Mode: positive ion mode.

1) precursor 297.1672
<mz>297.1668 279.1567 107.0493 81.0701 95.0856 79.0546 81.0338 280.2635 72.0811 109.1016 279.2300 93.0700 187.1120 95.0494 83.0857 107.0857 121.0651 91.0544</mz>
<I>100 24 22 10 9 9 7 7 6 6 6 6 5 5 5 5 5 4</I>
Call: Tentative composition C14H26NaO5+. May be an in-source fragment. tR 9.5 min.
Peak assignments: 297.1668 precursor; 279.1567 C14H24NaO4+ (H2O lost); 187.1120 C13H15O+ (CH11NaO4 lost); 121.0651 C8H9O+ (C6H17NaO4 lost); 109.1016 C8H13+ (C6H13NaO5 lost); 107.0857 C8H11+ (C6H15NaO5 lost); 107.0493 C7H7O+ (C7H19NaO4 lost); 95.0856 C7H11+; 95.0494 C6H7O+; 93.0700 C7H9+; 91.0544 C7H7+; 83.0857 C6H11+; 81.0701 C6H9+; 81.0338 C5H5O+; 79.0546 C6H7+

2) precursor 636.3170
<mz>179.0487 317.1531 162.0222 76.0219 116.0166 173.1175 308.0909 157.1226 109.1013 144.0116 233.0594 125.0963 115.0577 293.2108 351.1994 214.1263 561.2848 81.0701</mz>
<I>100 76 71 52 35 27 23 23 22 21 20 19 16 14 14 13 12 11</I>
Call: Ion C28H50N3O11S+, likely [M+H]+ of C28H49N3O11S; structure open. Likely class: Carboxylic acids and derivatives. tR 9.5 min.
Peak assignments: 561.2848 C26H45N2O9S+ (C2H5NO2 lost); 351.1994 C20H31O3S+; 293.2108 C18H29O3+; 214.1263 C11H20NOS+; 173.1175 C9H17O3+; 162.0222 C5H8NO3S+; 157.1226 C9H17O2+; 144.0116 C5H6NO2S+; 125.0963 C8H13O+; 116.0166 C4H6NOS+; 115.0577 C6H11S+; 109.1013 C8H13+; 81.0701 C6H9+; 76.0219 C2H6NS+

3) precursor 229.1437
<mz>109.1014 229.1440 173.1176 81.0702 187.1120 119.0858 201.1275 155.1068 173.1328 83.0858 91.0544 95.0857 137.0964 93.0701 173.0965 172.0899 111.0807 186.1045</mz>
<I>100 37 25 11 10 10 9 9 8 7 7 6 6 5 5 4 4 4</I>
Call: Ion C12H21O4+, likely [M+H]+ of C12H20O4; structure open. tR 9.5 min.
Peak assignments: 229.1440 precursor; 173.1176 C9H17O3+ (C3H4O lost); 155.1068 C9H15O2+ (C3H6O2 lost); 137.0964 C9H13O+ (C3H8O3 lost); 119.0858 C9H11+ (C3H10O4 lost); 111.0807 C7H11O+ (C5H10O3 lost); 109.1014 C8H13+ (C4H8O4 lost); 95.0857 C7H11+ (C5H10O4 lost); 93.0701 C7H9+ (C5H12O4 lost); 91.0544 C7H7+ (C5H14O4 lost); 83.0858 C6H11+ (C6H10O4 lost); 81.0702 C6H9+ (C6H12O4 lost)

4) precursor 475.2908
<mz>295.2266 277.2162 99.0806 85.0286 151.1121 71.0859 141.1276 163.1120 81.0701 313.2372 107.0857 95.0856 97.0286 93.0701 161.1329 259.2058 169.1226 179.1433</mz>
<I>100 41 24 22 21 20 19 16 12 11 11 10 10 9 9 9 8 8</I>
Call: Tentative composition C24H43O9+. tR 9.5 min.
Peak assignments: 313.2372 C18H33O4+ (C6H10O5 lost); 295.2266 C18H31O3+ (C6H12O6 lost); 277.2162 C18H29O2+ (C6H14O7 lost); 259.2058 C18H27O+; 179.1433 C12H19O+; 169.1226 C10H17O2+; 163.1120 C11H15O+; 161.1329 C12H17+; 151.1121 C10H15O+; 141.1276 C9H17O+; 107.0857 C8H11+; 99.0806 C6H11O+; 97.0286 C5H5O2+; 95.0856 C7H11+; 93.0701 C7H9+; 85.0286 C4H5O2+; 81.0701 C6H9+; 71.0859 C5H11+

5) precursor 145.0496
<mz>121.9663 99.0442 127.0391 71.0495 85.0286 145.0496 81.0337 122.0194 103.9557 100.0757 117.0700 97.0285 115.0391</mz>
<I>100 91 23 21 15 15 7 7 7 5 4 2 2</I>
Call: Ion formula C6H9O4+; adduct and structure open. May be an in-source fragment. tR 9.5 min.
Peak assignments: 145.0496 precursor; 127.0391 C6H7O3+ (H2O lost); 99.0442 C5H7O2+ (CH2O2 lost); 85.0286 C4H5O2+ (C2H4O2 lost); 81.0337 C5H5O+ (CH2O2 + H2O lost); 71.0495 C4H7O+ (C2H2O3 lost)

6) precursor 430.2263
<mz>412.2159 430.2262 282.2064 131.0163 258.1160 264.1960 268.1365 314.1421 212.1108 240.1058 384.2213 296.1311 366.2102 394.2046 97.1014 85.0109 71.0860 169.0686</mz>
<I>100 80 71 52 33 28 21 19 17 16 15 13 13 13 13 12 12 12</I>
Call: Ion C21H36NO6S+, likely [M+H]+ of C21H35NO6S; structure open. tR 9.5 min.
Peak assignments: 430.2262 precursor; 412.2159 C21H34NO5S+ (H2O lost); 394.2046 C21H32NO4S+ (2 H2O lost); 384.2213 C20H34NO4S+ (CH2O2 lost); 366.2102 C20H32NO3S+ (CH2O2 + H2O lost); 314.1421 C15H24NO4S+ (C6H12O2 lost); 296.1311 C15H22NO3S+ (C6H14O3 lost); 282.2064 C16H28NO3+ (C5H8O3S lost); 268.1365 C14H22NO2S+ (C7H14O4 lost); 264.1960 C16H26NO2+ (C5H10O4S lost); 258.1160 C12H20NO3S+ (C9H16O3 lost); 240.1058 C12H18NO2S+ (C9H18O4 lost); 212.1108 C11H18NOS+; 169.0686 C9H13OS+; 131.0163 C5H7O2S+; 97.1014 C7H13+; 85.0109 C4H5S+; 71.0860 C5H11+

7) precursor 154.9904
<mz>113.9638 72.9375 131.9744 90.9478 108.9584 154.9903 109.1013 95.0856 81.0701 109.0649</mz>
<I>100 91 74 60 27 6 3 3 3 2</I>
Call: Reads as inorganic or metal-containing ion. tR 9.6 min.

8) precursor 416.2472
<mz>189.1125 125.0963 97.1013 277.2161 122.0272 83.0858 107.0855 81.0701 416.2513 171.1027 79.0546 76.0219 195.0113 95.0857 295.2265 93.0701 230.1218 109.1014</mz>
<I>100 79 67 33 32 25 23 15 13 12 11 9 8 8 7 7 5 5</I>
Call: Tentative composition C21H38NO5S+. tR 9.6 min.
Peak assignments: 416.2513 precursor; 295.2265 C18H31O3+ (C3H7NO2S lost); 277.2161 C18H29O2+ (C3H9NO3S lost); 230.1218 C11H20NO2S+ (C10H18O3 lost); 195.0113 C9H7O3S+; 189.1125 C9H17O4+; 171.1027 C9H15O3+; 125.0963 C8H13O+; 122.0272 C3H8NO2S+; 109.1014 C8H13+; 107.0855 C8H11+; 97.1013 C7H13+; 95.0857 C7H11+; 93.0701 C7H9+; 83.0858 C6H11+; 81.0701 C6H9+; 79.0546 C6H7+; 76.0219 C2H6NS+
Possible structures for C21H37NO5S [M+H]+ (probability): CCCCCC=CC(CC(=O)CCCCCCCC(=O)O)SCC(N)C(=O)O (in silico): 15%; not listed: 85%

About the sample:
Source: Solanum lycopersicum
MS platform: Q Exactive
Extract: methanol-water (1:1)
Material: Placenta
Method: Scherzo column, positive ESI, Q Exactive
Project: Tomato Endophyte Positive Mode
